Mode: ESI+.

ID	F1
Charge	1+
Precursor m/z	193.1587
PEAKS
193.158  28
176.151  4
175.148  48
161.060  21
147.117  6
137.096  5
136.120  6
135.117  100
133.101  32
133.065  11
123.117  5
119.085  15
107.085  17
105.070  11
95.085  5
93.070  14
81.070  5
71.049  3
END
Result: C13H21O+; most likely C13H20O as [M+H]+. No structure assigned. Estimated probability 0.80. Elutes at 4.3 min.
Assigned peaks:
81.070 = C6H9+
93.070 = C7H9+
95.085 = C7H11+ loss of C6H10O
105.070 = C8H9+ loss of C5H12O
107.085 = C8H11+ loss of C5H10O
119.085 = C9H11+ loss of C4H10O
123.117 = C9H15+ loss of C4H6O
133.101 = C10H13+ loss of C3H8O
135.117 = C10H15+ loss of C3H6O
137.096 = C9H13O+ loss of C4H8
147.117 = C11H15+ loss of C2H6O
175.148 = C13H19+ loss of H2O
193.158 = precursor
Candidates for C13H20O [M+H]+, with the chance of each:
Ionone, CC(=O)C=CC1C(C)=CCCC1(C)C (0.05)
1-(3-methyl-6-prop-1-en-2-ylcyclohex-2-en-1-yl)propan-2-one, C=C(C)C1CCC(C)=CC1CC(C)=O (0.05)
pseudoionone, CC(=O)C=CC=C(C)CCC=C(C)C (0.04)
something else (0.86)

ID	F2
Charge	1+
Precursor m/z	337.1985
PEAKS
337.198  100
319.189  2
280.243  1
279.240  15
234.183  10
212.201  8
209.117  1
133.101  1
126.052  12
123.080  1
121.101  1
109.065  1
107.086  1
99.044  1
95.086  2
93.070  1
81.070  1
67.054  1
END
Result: Mass differences fit H2O to 319.189. Low-mass fragments fit 133.101 C10H13+, 123.080 C8H11O+, 121.101 C9H13+, 109.065 C7H9O+, 107.086 C8H11+, 99.044 C5H7O2+, 95.086 C7H11+, 93.070 C7H9+, 81.070 C6H9+, 67.054 C5H7+. Elutes at 4.4 min.

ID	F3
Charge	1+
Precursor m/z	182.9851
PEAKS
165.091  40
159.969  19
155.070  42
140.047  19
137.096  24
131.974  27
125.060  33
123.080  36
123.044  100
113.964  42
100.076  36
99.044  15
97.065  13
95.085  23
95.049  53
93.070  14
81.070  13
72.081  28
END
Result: Reads as iron adduct ion (FeC5H7N2O2+). A better scan would help confirm this. Estimated probability 0.92. Elutes at 4.3 min.

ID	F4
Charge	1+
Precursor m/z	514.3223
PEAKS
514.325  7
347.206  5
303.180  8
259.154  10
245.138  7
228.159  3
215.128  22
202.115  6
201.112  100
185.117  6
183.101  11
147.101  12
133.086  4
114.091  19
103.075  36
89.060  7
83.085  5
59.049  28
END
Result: C23H48NO11+; most likely C23H44O11 as [M+NH4]+. No structure assigned. A better scan would help confirm this. Estimated probability 0.77. Elutes at 4.3 min.
Assigned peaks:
59.049 = C3H7O+
83.085 = C6H11+
89.060 = C4H9O2+
103.075 = C5H11O2+
147.101 = C7H15O3+
183.101 = C10H15O3+
185.117 = C10H17O3+
201.112 = C10H17O4+
215.128 = C11H19O4+
245.138 = C12H21O5+
259.154 = C13H23O5+
514.325 = precursor
Candidates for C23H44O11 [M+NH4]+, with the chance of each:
O=C(O)CCCCCCCC(=O)OCCOCCOCCOCCOCCOCCOCCO (in silico) (0.11)
O=C(CCCCCCCC(=O)OCCOCCOCCOCCO)OCCOCCOCCO (in silico) (0.05)
something else (0.84)

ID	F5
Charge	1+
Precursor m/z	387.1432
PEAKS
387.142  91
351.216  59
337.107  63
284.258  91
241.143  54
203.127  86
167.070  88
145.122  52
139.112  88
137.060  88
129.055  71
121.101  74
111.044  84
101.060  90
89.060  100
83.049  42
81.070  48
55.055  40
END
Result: C21H23O7+; most likely C21H22O7 as [M+H]+. No structure assigned. Estimated probability 0.82. Elutes at 4.4 min.
Assigned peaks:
55.055 = C4H7+
81.070 = C6H9+
83.049 = C5H7O+
89.060 = C4H9O2+
101.060 = C5H9O2+
111.044 = C6H7O2+
121.101 = C9H13+
129.055 = C6H9O3+
137.060 = C8H9O2+
139.112 = C9H15O+
167.070 = C9H11O3+
337.107 = C20H17O5+ loss of CH6O2
387.142 = precursor

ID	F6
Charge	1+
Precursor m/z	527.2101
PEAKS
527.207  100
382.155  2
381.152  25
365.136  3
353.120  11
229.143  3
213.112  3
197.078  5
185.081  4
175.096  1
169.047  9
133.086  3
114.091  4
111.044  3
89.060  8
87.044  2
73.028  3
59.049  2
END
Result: Tentative composition C23H36NaO12+. Elutes at 4.5 min.
Assigned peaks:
59.049 = C3H7O+
73.028 = C3H5O2+
87.044 = C4H7O2+
89.060 = C4H9O2+
111.044 = C6H7O2+
133.086 = C6H13O3+
169.047 = C6H10NaO4+
175.096 = C8H15O4+
185.081 = C9H13O4+
197.078 = C8H14NaO4+
213.112 = C11H17O4+
229.143 = C12H21O4+
353.120 = C15H22NaO8+
381.152 = C17H26NaO8+
527.207 = precursor

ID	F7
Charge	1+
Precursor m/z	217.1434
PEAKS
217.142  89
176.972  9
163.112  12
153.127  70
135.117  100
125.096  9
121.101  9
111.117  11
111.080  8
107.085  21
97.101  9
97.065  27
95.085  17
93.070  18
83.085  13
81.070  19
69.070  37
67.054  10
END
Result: Likely Undecanedioic acid, O=C(O)CCCCCCCCCC(=O)O (C11H20O4, [M+H]+). Estimated probability 0.86. Elutes at 4.4 min.
Assigned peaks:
67.054 = C5H7+
69.070 = C5H9+
81.070 = C6H9+
83.085 = C6H11+
93.070 = C7H9+
95.085 = C7H11+
97.065 = C6H9O+
97.101 = C7H13+
107.085 = C8H11+
111.080 = C7H11O+
111.117 = C8H15+
121.101 = C9H13+ loss of C2H8O4
125.096 = C8H13O+ loss of C3H8O3
135.117 = C10H15+ loss of CH6O4
153.127 = C10H17O+ loss of CH2O2 + H2O
163.112 = C11H15O+ loss of 3 H2O
217.142 = precursor
Candidates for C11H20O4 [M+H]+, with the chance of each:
Undecanedioic acid, O=C(O)CCCCCCCCCC(=O)O (0.86)
something else (0.14)

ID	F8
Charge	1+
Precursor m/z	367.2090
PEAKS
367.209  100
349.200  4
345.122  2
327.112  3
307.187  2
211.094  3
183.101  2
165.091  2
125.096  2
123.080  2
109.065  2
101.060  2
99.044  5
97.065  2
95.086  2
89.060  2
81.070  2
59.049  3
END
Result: Tentative composition C18H32NaO6+. Estimated probability 0.82. Elutes at 4.4 min.
Assigned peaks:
59.049 = C3H7O+
81.070 = C6H9+
89.060 = C4H9O2+
95.086 = C7H11+
97.065 = C6H9O+
99.044 = C5H7O2+
101.060 = C5H9O2+
109.065 = C7H9O+
123.080 = C8H11O+
125.096 = C8H13O+
165.091 = C10H13O2+
183.101 = C10H15O3+
211.094 = C9H16NaO4+
307.187 = C16H28NaO4+ loss of C2H4O2
367.209 = precursor

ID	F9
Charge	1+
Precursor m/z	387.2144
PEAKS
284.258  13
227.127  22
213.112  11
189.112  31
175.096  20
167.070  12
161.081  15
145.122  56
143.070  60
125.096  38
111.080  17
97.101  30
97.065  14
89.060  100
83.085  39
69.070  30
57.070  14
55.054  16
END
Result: Tentative composition C16H36O8P+. Estimated probability 0.56. Elutes at 4.3 min.
Assigned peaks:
55.054 = C4H7+
57.070 = C4H9+
69.070 = C5H9+
83.085 = C6H11+
89.060 = C4H9O2+
97.065 = C6H9O+
97.101 = C7H13+
111.080 = C7H11O+
125.096 = C8H13O+
143.070 = C7H11O3+
145.122 = C8H17O2+
161.081 = C7H13O4+
167.070 = C9H11O3+
175.096 = C8H15O4+
189.112 = C9H17O4+
Candidates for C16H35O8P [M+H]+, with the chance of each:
bis[2-(2-butoxyethoxy)ethyl] hydrogen phosphate, CCCCOCCOCCOP(=O)(O)OCCOCCOCCCC (0.38)
something else (0.62)

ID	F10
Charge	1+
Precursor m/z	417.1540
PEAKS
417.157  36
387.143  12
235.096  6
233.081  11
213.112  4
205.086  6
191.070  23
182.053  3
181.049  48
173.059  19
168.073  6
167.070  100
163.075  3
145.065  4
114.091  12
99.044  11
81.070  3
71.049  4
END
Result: [M+H-H2O]+ of C22H26O9; best candidate, uncertain: Ciwujiatone, COc1cc(C(=O)C2COC(c3cc(OC)c(O)c(OC)c3)C2CO)cc(OC)c1O. Likely class: Furanoid lignans. Estimated probability 0.57. Elutes at 4.3 min.
Assigned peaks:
99.044 = C5H7O2+
167.070 = C9H11O3+
173.059 = C11H9O2+
181.049 = C9H9O4+
191.070 = C11H11O3+
205.086 = C12H13O3+
233.081 = C13H13O4+
235.096 = C13H15O4+
387.143 = C21H23O7+ loss of CH2O
417.157 = precursor
Candidates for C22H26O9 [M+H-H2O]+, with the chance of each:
Ciwujiatone, COc1cc(C(=O)C2COC(c3cc(OC)c(O)c(OC)c3)C2CO)cc(OC)c1O (0.57)
COc1cc(C2OCC3C2COC3(O)c2cc(OC)c(O)c(OC)c2)cc(OC)c1O (in silico) (0.03)
something else (0.40)

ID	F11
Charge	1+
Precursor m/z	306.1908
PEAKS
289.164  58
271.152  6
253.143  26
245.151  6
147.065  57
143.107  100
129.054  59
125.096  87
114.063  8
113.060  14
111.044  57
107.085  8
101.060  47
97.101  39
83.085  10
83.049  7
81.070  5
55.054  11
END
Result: Tentatively Mono(2-ethyl-5-carboxypentyl) adipate, CCC(CCCC(=O)O)COC(=O)CCCCC(=O)O or a related isomer (C14H24O6, [M+NH4]+). Estimated probability 0.51. Elutes at 4.4 min.
Assigned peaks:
55.054 = C4H7+
81.070 = C6H9+
83.049 = C5H7O+
83.085 = C6H11+
97.101 = C7H13+
101.060 = C5H9O2+
107.085 = C8H11+
111.044 = C6H7O2+
113.060 = C6H9O2+
125.096 = C8H13O+
129.054 = C6H9O3+
143.107 = C8H15O2+
147.065 = C6H11O4+
253.143 = C14H21O4+ loss of 2 H2O + NH3
289.164 = C14H25O6+ loss of NH3
Candidates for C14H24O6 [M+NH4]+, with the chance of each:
Mono(2-ethyl-5-carboxypentyl) adipate, CCC(CCCC(=O)O)COC(=O)CCCCC(=O)O (0.11)
2-hydroxy-2-(4-hydroxyheptyl)-1,3-dioxonane-4,9-dione, CCCC(O)CCCC1(O)OC(=O)CCCCC(=O)O1 (0.04)
something else (0.85)

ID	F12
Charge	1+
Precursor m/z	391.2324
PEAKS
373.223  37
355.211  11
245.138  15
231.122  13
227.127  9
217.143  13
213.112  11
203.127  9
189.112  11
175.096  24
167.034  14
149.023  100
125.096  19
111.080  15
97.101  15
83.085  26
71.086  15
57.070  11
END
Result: Tentative composition C19H35O8+. Elutes at 4.4 min.
Assigned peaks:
57.070 = C4H9+
71.086 = C5H11+
83.085 = C6H11+
97.101 = C7H13+
111.080 = C7H11O+
125.096 = C8H13O+
149.023 = C8H5O3+
167.034 = C8H7O4+
175.096 = C8H15O4+
189.112 = C9H17O4+
203.127 = C10H19O4+
213.112 = C11H17O4+
217.143 = C11H21O4+
227.127 = C12H19O4+
231.122 = C11H19O5+
245.138 = C12H21O5+
355.211 = C19H31O6+ loss of 2 H2O
373.223 = C19H33O7+ loss of H2O

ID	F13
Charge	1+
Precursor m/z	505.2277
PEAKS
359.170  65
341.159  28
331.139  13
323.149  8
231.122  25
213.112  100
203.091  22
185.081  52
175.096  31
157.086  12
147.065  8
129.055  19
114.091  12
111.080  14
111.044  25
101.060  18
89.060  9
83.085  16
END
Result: Tentative composition C23H37O12+. Elutes at 4.5 min.
Assigned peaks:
83.085 = C6H11+
89.060 = C4H9O2+
101.060 = C5H9O2+
111.044 = C6H7O2+
111.080 = C7H11O+
129.055 = C6H9O3+
147.065 = C6H11O4+
157.086 = C8H13O3+
175.096 = C8H15O4+
185.081 = C9H13O4+
203.091 = C9H15O5+
213.112 = C11H17O4+
231.122 = C11H19O5+
323.149 = C17H23O6+
331.139 = C15H23O8+
341.159 = C17H25O7+
359.170 = C17H27O8+

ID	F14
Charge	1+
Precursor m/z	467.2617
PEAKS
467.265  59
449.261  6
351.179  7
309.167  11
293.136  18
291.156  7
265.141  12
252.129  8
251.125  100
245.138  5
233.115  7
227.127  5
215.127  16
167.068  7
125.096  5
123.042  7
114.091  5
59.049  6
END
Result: Ranked ion formulas (unconfirmed): C23H40NaO8+ 0.13. Low-mass fragments fit 125.096 C8H13O+, 114.091 C6H12NO+, 59.049 C3H7O+. Elutes at 4.5 min.

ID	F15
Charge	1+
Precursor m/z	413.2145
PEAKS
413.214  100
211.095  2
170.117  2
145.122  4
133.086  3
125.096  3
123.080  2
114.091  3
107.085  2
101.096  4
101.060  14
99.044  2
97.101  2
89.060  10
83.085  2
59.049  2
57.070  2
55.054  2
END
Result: C19H34NaO8+; most likely C19H34O8 as [M+Na]+. No structure assigned. A better scan would help confirm this. Estimated probability 0.76. Elutes at 4.4 min.
Assigned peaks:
55.054 = C4H7+
57.070 = C4H9+
59.049 = C3H7O+
83.085 = C6H11+
89.060 = C4H9O2+
97.101 = C7H13+
99.044 = C5H7O2+
101.060 = C5H9O2+
101.096 = C6H13O+
107.085 = C8H11+
123.080 = C8H11O+
125.096 = C8H13O+
133.086 = C6H13O3+
145.122 = C8H17O2+
211.095 = C9H16NaO4+
413.214 = precursor

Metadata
Source given for the study: built environment
Acquired on: Q Exactive
Material: cloth surface swab
Method: C18 positive ESI Q Exactive Plus
Extract: 50% ethanol
Surface location: couch_Rarmrest
Setting: office building
Dataset: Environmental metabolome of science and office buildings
Tags: built environment
MassIVE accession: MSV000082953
